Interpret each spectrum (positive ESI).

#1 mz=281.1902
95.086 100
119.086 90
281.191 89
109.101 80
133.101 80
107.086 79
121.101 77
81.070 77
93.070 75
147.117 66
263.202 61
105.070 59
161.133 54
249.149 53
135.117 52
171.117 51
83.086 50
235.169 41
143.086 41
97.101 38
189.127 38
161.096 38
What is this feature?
Best ion formula, uncertain: C20H25O+. (p = 0.87). Eluted at 10.0 min.
Annotated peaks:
  81.070 C6H9+
  83.086 C6H11+
  93.070 C7H9+
  95.086 C7H11+
  97.101 C7H13+
  105.070 C8H9+
  107.086 C8H11+
  109.101 C8H13+
  119.086 C9H11+
  121.101 C9H13+
  133.101 C10H13+
  135.117 C10H15+
  143.086 C11H11+
  147.117 C11H15+
  161.096 C11H13O+
  161.133 C12H17+
  171.117 C13H15+
  189.127 C13H17O+
  281.191 precursor
Ranked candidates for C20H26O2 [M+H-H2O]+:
  0.07 Norethindrone, C#CC1(O)CCC2C3CCC4=CC(=O)CCC4C3CCC21C
  0.04 Norethynodrel, C#CC1(O)CCC2C3CCC4=C(CCC(=O)C4)C3CCC21C
  0.89 none of these

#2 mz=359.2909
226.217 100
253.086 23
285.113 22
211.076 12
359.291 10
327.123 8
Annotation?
Ion C19H39N2O4+, likely [M+H]+ of C19H38N2O4; structure open. (p = 0.80). Eluted at 9.5 min.
Annotated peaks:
  226.217 C14H28NO+
  359.291 precursor
Ranked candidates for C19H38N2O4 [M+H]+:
  0.19 CCCCCCCCCCCC(=O)NCCN(CCO)CCC(=O)O
  0.06 CCCCCCCCCCCC(=O)NCCN(CCO)C(C)C(=O)O
  0.75 none of these

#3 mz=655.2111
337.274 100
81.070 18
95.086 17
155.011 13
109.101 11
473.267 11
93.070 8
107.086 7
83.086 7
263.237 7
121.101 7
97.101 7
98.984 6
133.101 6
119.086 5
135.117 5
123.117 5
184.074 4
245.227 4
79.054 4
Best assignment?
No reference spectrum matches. No formula scored well. By mass alone: 133.101 C10H13+, 121.101 C9H13+, 119.086 C9H11+, 109.101 C8H13+, 107.086 C8H11+, 97.101 C7H13+, 95.086 C7H11+, 93.070 C7H9+, 83.086 C6H11+, 81.070 C6H9+. Eluted at 9.7 min.

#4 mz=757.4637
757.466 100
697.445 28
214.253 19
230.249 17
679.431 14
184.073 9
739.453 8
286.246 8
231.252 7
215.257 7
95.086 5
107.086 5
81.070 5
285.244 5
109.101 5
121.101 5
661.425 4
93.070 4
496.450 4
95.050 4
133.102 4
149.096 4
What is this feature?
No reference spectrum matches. No formula scored well. Neutral losses: H2O to 739.453. By mass alone: 149.096 C10H13O+, 133.102 C10H13+, 121.101 C9H13+, 109.101 C8H13+, 107.086 C8H11+, 95.086 C7H11+, 95.050 C6H7O+, 93.070 C7H9+, 81.070 C6H9+. Eluted at 9.8 min.

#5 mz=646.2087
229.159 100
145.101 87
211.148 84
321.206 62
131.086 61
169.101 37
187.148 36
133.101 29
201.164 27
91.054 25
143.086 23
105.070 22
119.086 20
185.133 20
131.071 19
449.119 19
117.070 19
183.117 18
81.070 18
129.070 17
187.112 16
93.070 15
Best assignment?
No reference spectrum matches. Formula candidates: C38H32NO9+, score 0.25. By mass alone: 169.101 C13H13+, 145.101 C11H13+, 143.086 C11H11+, 133.101 C10H13+, 131.086 C10H11+, 131.071 C6H11O3+, 129.070 C10H9+, 119.086 C9H11+, 117.070 C9H9+, 105.070 C8H9+, 93.070 C7H9+, 91.054 C7H7+, 81.070 C6H9+. Eluted at 8.3 min.

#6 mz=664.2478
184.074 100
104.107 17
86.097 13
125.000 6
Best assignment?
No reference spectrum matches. Formula candidates: C32H39N3NaO11+, score 0.12. By mass alone: 104.107 C5H14NO+, 86.097 C5H12N+. Eluted at 9.5 min.

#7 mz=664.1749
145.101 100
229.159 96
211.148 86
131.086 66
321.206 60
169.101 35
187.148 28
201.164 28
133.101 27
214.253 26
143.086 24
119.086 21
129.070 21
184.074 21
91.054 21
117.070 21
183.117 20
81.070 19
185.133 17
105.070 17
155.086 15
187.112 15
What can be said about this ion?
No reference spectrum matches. No formula scored well. By mass alone: 169.101 C13H13+, 155.086 C12H11+, 145.101 C11H13+, 143.086 C11H11+, 133.101 C10H13+, 131.086 C10H11+, 129.070 C10H9+, 119.086 C9H11+, 117.070 C9H9+, 105.070 C8H9+, 91.054 C7H7+, 81.070 C6H9+. Eluted at 9.7 min.

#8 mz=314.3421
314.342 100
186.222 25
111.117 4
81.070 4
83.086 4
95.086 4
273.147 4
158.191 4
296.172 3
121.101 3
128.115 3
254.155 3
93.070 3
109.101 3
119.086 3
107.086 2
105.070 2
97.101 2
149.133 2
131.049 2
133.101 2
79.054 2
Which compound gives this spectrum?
Best ion formula, uncertain: C20H44NO+. (p = 0.82). Eluted at 9.9 min.
Annotated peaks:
  81.070 C6H9+
  83.086 C6H11+
  95.086 C7H11+
  97.101 C7H13+
  109.101 C8H13+
  111.117 C8H15+
  158.191 C10H24N+
  186.222 C12H28N+
  314.342 precursor

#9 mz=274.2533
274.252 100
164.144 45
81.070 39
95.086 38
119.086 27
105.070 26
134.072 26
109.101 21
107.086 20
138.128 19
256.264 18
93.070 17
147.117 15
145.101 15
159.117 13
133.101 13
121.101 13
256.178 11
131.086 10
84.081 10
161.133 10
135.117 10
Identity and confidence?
Ion C19H32N+, likely [M+H]+ of C19H31N; structure open. (p = 0.74). Eluted at 9.8 min.
Annotated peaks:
  81.070 C6H9+
  84.081 C5H10N+
  93.070 C7H9+
  95.086 C7H11+
  105.070 C8H9+
  107.086 C8H11+
  109.101 C8H13+
  119.086 C9H11+
  121.101 C9H13+
  131.086 C10H11+
  133.101 C10H13+
  135.117 C10H15+
  138.128 C9H16N+
  145.101 C11H13+
  147.117 C11H15+
  159.117 C12H15+
  161.133 C12H17+
  164.144 C11H18N+
  274.252 precursor

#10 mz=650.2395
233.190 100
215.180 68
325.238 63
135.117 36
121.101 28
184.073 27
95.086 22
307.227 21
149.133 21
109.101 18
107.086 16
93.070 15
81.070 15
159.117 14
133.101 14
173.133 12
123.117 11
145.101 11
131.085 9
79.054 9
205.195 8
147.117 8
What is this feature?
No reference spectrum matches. Formula candidates: C38H36NO9+, score 0.59. Top candidate: [M+H]+ of C38H35NO9. Under C38H36NO9+: fragments: 233.190 C16H25O+, 215.180 C16H23+, 173.133 C13H17+, 159.117 C12H15+, 149.133 C11H17+, 147.117 C11H15+, 145.101 C11H13+, 135.117 C10H15+, 133.101 C10H13+, 131.085 C10H11+, 123.117 C9H15+, 121.101 C9H13+, 109.101 C8H13+, 107.086 C8H11+, 95.086 C7H11+, 93.070 C7H9+, 81.070 C6H9+, 79.054 C6H7+. Eluted at 9.1 min.

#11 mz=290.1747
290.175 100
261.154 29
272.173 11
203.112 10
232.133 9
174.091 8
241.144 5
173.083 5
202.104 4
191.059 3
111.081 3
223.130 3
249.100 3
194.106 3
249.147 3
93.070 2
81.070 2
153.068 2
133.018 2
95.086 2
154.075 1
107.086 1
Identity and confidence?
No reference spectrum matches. No formula scored well. By mass alone: 111.081 C7H11O+, 95.086 C7H11+, 93.070 C7H9+, 81.070 C6H9+. Eluted at 8.4 min.

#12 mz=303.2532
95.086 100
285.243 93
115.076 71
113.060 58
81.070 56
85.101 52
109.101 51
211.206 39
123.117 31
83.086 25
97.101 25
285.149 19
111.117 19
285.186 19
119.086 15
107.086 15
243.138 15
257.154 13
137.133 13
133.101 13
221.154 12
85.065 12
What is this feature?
Tentatively the lipid MG 14:0 (C17H34O4, [M+H]+). (p = 0.58). Eluted at 9.4 min.
Annotated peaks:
  81.070 C6H9+
  83.086 C6H11+
  85.065 C5H9O+
  85.101 C6H13+
  95.086 C7H11+
  97.101 C7H13+
  107.086 C8H11+
  109.101 C8H13+
  111.117 C8H15+
  113.060 C6H9O2+
  115.076 C6H11O2+
  119.086 C9H11+
  123.117 C9H15+
  133.101 C10H13+
  137.133 C10H17+
  211.206 C14H27O+
  285.243 C17H33O3+

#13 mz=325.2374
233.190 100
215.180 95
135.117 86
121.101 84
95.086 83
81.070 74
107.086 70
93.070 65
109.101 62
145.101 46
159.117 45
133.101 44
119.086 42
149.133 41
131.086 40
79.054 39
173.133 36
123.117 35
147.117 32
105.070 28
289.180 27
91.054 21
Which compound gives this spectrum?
Likely the lipid MG 16:3 (C19H32O4, [M+H]+). (p = 0.86). Eluted at 8.4 min.
Annotated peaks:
  79.054 C6H7+
  81.070 C6H9+
  91.054 C7H7+
  93.070 C7H9+
  95.086 C7H11+
  105.070 C8H9+
  107.086 C8H11+
  109.101 C8H13+
  119.086 C9H11+
  121.101 C9H13+
  123.117 C9H15+
  131.086 C10H11+
  133.101 C10H13+
  135.117 C10H15+
  145.101 C11H13+
  147.117 C11H15+
  149.133 C11H17+
  159.117 C12H15+
  173.133 C13H17+
  215.180 C16H23+
  233.190 C16H25O+

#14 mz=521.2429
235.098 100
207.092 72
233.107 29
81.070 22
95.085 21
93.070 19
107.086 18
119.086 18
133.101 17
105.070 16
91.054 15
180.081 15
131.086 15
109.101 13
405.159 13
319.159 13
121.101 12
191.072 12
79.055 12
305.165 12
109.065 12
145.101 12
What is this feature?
Ion C28H34ClN6O2+, likely [M+H]+ of C28H33ClN6O2; structure open. A better scan would help confirm this. (p = 0.90). Eluted at 9.9 min.
Annotated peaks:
  79.055 C6H7+
  81.070 C6H9+
  91.054 C7H7+
  93.070 C7H9+
  95.085 C7H11+
  105.070 C8H9+
  107.086 C8H11+
  109.065 C7H9O+
  109.101 C8H13+
  119.086 C9H11+
  121.101 C9H13+
  131.086 C10H11+
  133.101 C10H13+
  145.101 C11H13+
  180.081 C13H10N+
  191.072 C14H9N+•
  207.092 C14H11N2+
  233.107 C16H13N2+
  235.098 C14H11N4+
  305.165 C20H21N2O+
  319.159 C18H24ClN2O+
  405.159 C22H22ClN6+

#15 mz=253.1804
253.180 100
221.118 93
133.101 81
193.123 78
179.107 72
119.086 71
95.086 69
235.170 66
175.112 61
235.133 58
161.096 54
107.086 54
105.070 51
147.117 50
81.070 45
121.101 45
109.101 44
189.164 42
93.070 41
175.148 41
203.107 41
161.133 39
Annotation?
Ion C15H25O3+, likely [M+H]+ of C15H24O3; structure open. (p = 0.88). Eluted at 8.6 min.
Annotated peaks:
  81.070 C6H9+
  93.070 C7H9+
  95.086 C7H11+
  105.070 C8H9+
  107.086 C8H11+
  109.101 C8H13+
  119.086 C9H11+
  121.101 C9H13+
  133.101 C10H13+
  147.117 C11H15+
  161.133 C12H17+
  175.112 C12H15O+
  175.148 C13H19+
  179.107 C11H15O2+
  189.164 C14H21+
  193.123 C12H17O2+
  235.170 C15H23O2+
  253.180 precursor

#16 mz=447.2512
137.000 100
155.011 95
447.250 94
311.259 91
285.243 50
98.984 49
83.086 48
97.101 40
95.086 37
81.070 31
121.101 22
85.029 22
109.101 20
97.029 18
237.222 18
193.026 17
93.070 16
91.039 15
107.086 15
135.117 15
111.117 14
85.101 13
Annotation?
Best ion formula, uncertain: C22H40O7P+. Class: Glycerophospholipids. (p = 0.78). Eluted at 10.1 min.
Annotated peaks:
  81.070 C6H9+
  83.086 C6H11+
  85.029 C4H5O2+
  85.101 C6H13+
  91.039 C3H7O3+
  93.070 C7H9+
  95.086 C7H11+
  97.029 C5H5O2+
  97.101 C7H13+
  98.984 H4O4P+
  107.086 C8H11+
  109.101 C8H13+
  111.117 C8H15+
  121.101 C9H13+
  135.117 C10H15+
  137.000 C3H6O4P+
  155.011 C3H8O5P+
  193.026 C6H10O5P+
  237.222 C16H29O+
  285.243 C17H33O3+
  311.259 C19H35O3+
  447.250 precursor

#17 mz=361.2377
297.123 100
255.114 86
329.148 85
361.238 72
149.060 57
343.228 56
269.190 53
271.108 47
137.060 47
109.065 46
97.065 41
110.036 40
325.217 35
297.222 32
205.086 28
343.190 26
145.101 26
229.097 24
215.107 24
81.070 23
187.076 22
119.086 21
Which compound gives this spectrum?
Ion C22H33O4+, likely [M+H]+ of C22H32O4; structure open. (p = 0.77). Eluted at 8.2 min.
Annotated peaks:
  81.070 C6H9+
  97.065 C6H9O+
  109.065 C7H9O+
  110.036 C6H6O2+•
  119.086 C9H11+
  137.060 C8H9O2+
  145.101 C11H13+
  149.060 C9H9O2+
  187.076 C12H11O2+
  205.086 C12H13O3+
  215.107 C14H15O2+
  269.190 C19H25O+
  297.222 C21H29O+
  325.217 C22H29O2+
  343.228 C22H31O3+
  361.238 precursor
Ranked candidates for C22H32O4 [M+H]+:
  0.29 9alpha-hydroxy-3-oxo-23,24-bisnorchol-4-en-22-oate, CC(C(=O)O)C1CCC2C3CCC4=CC(=O)CCC4(C)C3(O)CCC12C
  0.04 CC(C(=O)O)C1(O)CCC2C3CCC4=CC(=O)CCC4(C)C3CCC21C
  0.03 CC12CC(O)C3(C)C(CCC4=CC(=O)CCC43C)C1CCC2C(=O)CO
  0.64 none of these

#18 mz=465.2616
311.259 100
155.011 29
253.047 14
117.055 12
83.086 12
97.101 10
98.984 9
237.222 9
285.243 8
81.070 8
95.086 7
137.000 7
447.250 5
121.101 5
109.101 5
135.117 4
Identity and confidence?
Best ion formula, uncertain: C22H42O8P+. (p = 0.81). Eluted at 9.6 min.
Annotated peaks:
  81.070 C6H9+
  83.086 C6H11+
  95.086 C7H11+
  97.101 C7H13+
  98.984 H4O4P+
  109.101 C8H13+
  117.055 C5H9O3+
  121.101 C9H13+
  135.117 C10H15+
  137.000 C3H6O4P+
  155.011 C3H8O5P+
  237.222 C16H29O+
  253.047 C8H14O7P+
  285.243 C17H33O3+
  311.259 C19H35O3+

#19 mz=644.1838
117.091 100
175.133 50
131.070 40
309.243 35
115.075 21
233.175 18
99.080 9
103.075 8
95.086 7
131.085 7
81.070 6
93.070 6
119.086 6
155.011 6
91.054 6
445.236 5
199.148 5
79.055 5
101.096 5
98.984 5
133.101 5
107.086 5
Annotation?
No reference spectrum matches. Formula candidates: C27H34NO17+, score 0.62. Under C27H34NO17+: fragment formulas: 233.175 C12H25O4+, 199.148 C15H19+, 175.133 C9H19O3+, 133.101 C10H13+, 131.085 C10H11+, 131.070 C6H11O3+, 119.086 C9H11+, 117.091 C6H13O2+, 115.075 C6H11O2+, 107.086 C8H11+, 103.075 C5H11O2+, 101.096 C6H13O+, 99.080 C6H11O+, 95.086 C7H11+, 93.070 C7H9+, 91.054 C7H7+, 81.070 C6H9+, 79.055 C6H7+. Eluted at 9.1 min.

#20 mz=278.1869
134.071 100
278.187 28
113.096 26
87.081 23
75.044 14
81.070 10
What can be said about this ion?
Ion C15H24N3O2+, likely [M+H]+ of C15H23N3O2; structure open. A better scan would help confirm this. (p = 0.79). Eluted at 9.5 min.
Annotated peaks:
  75.044 C3H7O2+
  81.070 C6H9+
  87.081 C5H11O+
  113.096 C7H13O+
  134.071 C7H8N3+
  278.187 precursor

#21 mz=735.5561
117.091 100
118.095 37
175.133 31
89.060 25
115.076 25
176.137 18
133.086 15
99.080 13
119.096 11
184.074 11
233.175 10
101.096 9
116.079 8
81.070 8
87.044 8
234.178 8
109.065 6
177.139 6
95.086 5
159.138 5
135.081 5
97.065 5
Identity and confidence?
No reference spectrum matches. No formula scored well. By mass alone: 159.138 C9H19O2+, 135.081 C9H11O+, 133.086 C6H13O3+, 117.091 C6H13O2+, 115.076 C6H11O2+, 109.065 C7H9O+, 101.096 C6H13O+, 99.080 C6H11O+, 97.065 C6H9O+, 95.086 C7H11+, 89.060 C4H9O2+, 87.044 C4H7O2+, 81.070 C6H9+. Eluted at 9.9 min.

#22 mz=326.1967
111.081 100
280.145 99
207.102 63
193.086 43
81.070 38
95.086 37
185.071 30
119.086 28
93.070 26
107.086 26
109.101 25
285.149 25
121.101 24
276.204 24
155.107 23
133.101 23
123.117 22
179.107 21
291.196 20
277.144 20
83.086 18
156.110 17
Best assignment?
Best ion formula, uncertain: C17H28NO5+. (p = 0.66). Eluted at 9.8 min.
Annotated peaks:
  81.070 C6H9+
  83.086 C6H11+
  93.070 C7H9+
  95.086 C7H11+
  107.086 C8H11+
  109.101 C8H13+
  111.081 C7H11O+
  119.086 C9H11+
  121.101 C9H13+
  123.117 C9H15+
  133.101 C10H13+
  155.107 C9H15O2+
  179.107 C11H15O2+
  193.086 C11H13O3+
  207.102 C12H15O3+
  277.144 C16H21O4+

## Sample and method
Source given for the study: environmental samples
Instrument: Q Exactive
Preparation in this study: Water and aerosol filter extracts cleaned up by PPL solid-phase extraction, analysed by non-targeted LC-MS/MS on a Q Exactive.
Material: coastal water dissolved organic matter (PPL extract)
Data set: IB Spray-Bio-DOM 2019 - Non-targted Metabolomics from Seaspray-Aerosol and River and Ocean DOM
